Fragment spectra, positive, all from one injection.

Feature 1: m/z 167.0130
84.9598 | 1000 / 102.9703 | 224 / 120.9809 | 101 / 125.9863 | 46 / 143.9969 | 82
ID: Likely inorganic or metal-containing ion. (p = 0.80). tR 4.1 min.

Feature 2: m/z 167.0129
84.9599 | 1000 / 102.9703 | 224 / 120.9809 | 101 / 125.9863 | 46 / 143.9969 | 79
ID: Likely inorganic or metal-containing ion. (p = 0.80). tR 3.6 min.

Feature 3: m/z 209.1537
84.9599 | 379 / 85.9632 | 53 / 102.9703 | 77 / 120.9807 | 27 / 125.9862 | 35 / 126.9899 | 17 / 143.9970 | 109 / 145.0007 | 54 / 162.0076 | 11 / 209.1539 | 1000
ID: Tentative composition C13H21O2+. Another ion of the same compound would help confirm this. tR 4.6 min.

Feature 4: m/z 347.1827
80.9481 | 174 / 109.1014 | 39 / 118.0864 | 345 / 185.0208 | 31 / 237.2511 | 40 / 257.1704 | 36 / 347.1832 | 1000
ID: The ion is C18H28NaO5+. Another ion of the same compound would help confirm this. tR 4.1 min.

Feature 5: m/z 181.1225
95.0856 | 60 "C7H11+ (C4H6O2 lost)" / 107.0857 | 91 "C8H11+ (C3H6O2 lost)" / 111.9685 | 41 / 121.1011 | 65 "C9H13+ (C2H4O2 lost)" / 123.0804 | 55 "C8H11O+ (C3H6O lost)" / 135.1169 | 204 "C10H15+ (CH2O2 lost)" / 140.0683 | 101 / 145.1011 | 42 "C11H13+ (2 H2O lost)" / 163.1119 | 147 "C11H15O+ (H2O lost)" / 181.1224 | 1000 "C11H17O2+ precursor"
ID: [M+H]+ of C11H16O2; best candidate, uncertain: Dihydroactinidiolide, CC1(C)CCCC2(C)OC(=O)C=C12. Likely class: Benzofurans. (p = 0.66). tR 3.7 min.
Candidates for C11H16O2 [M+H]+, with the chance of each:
- Dihydroactinidiolide, CC1(C)CCCC2(C)OC(=O)C=C12: 0.66
- something else: 0.34

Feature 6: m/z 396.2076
275.1185 | 26 "C18H15N2O+" / 289.1334 | 15 "C19H17N2O+" / 351.1495 | 108 "C24H19N2O+ (C2H7N lost)" / 352.1597 | 29 / 365.1656 | 94 "C25H21N2O+ (CH5N lost)" / 366.1656 | 22 / 381.1838 | 104 "C25H23N3O+•" / 396.2075 | 1000 "C26H26N3O+ precursor"
ID: Tentative composition C26H26N3O+. (p = 0.78). tR 3.3 min.

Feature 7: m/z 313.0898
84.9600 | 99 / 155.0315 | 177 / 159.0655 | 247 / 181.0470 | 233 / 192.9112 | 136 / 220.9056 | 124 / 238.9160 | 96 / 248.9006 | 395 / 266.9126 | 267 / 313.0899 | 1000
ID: Tentative composition C12H18NaO8+. tR 3.2 min.

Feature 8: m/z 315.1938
94.1112 | 28 / 95.0857 | 49 "C7H11+" / 104.0829 | 25 / 105.0337 | 140 "C7H5O+" / 109.1012 | 31 / 135.1170 | 32 / 149.0600 | 872 "C9H9O2+" / 232.9303 | 36 / 268.9117 | 40 / 315.1936 | 1000 "C18H28NaO3+ precursor"
ID: Tentative composition C18H28NaO3+. (p = 0.66). tR 5.0 min.
Candidates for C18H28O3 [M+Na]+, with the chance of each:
- 2-nonoxyethyl benzoate, CCCCCCCCCOCCOC(=O)c1ccccc1: 0.51
- something else: 0.49

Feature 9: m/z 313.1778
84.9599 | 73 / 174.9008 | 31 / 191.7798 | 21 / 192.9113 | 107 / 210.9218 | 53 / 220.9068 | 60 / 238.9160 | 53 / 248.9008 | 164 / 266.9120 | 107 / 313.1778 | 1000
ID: The ion is C18H26NaO3+. Another ion of the same compound would help confirm this. tR 4.2 min.

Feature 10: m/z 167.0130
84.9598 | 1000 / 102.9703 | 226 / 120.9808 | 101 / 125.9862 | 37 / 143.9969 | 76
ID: Likely inorganic or metal-containing ion. (p = 0.80). tR 2.5 min.

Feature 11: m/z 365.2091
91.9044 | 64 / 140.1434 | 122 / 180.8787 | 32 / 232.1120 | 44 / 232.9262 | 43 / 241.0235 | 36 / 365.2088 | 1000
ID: The ion is C22H30NaO3+. Another ion of the same compound would help confirm this. tR 4.9 min.

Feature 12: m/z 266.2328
94.0652 | 29 / 97.1012 | 68 "C7H13+" / 101.0961 | 43 "C6H13O+" / 109.1012 | 49 "C8H13+" / 115.1118 | 1000 "C7H15O+" / 117.0911 | 439 "C6H13O2+" / 173.1538 | 946 "C10H21O2+ (C3H11NO2 lost)" / 248.8235 | 32 / 249.2059 | 532 "C13H29O4+ (NH3 lost)" / 253.9350 | 29
ID: [M+NH4]+ of C13H28O4; best candidate, uncertain: Tri(propylene glycol) butyl ether, CCCCOCC(C)OCC(C)OCC(C)O. Likely class: Organooxygen compounds. (p = 0.58). tR 3.8 min.
Candidates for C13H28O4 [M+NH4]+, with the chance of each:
- Tri(propylene glycol) butyl ether, CCCCOCC(C)OCC(C)OCC(C)O: 0.58
- 3-[3-(3-butoxypropoxy)propoxy]propan-1-ol, CCCCOCCCOCCCOCCCO: 0.08
- something else: 0.34

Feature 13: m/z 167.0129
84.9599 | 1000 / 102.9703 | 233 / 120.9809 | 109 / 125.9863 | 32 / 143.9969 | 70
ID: Likely inorganic or metal-containing ion. (p = 0.80). tR 0.3 min.

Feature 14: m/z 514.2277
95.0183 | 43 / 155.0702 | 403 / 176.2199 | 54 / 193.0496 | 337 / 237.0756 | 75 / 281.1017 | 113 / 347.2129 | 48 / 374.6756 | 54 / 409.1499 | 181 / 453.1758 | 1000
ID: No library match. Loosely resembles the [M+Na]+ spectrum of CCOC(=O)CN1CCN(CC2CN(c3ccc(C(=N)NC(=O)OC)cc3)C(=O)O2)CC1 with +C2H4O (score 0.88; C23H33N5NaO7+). Ranked ion formulas (unconfirmed): C24H36NO11+ 0.19. Low-mass fragments fit 155.0702 C8H11O3+. tR 3.9 min.

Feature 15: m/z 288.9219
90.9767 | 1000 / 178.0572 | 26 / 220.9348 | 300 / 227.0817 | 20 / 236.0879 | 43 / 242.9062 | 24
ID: Likely inorganic or metal-containing ion. (p = 0.80). tR 4.5 min.

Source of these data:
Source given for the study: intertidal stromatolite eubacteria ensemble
Instrument: Q Exactive
Preparation in this study: Stromatolite extracts and Combiflash C18 fractions analysed by LC-MS/MS on a Q Exactive.
Setting: intertidal pool
Project: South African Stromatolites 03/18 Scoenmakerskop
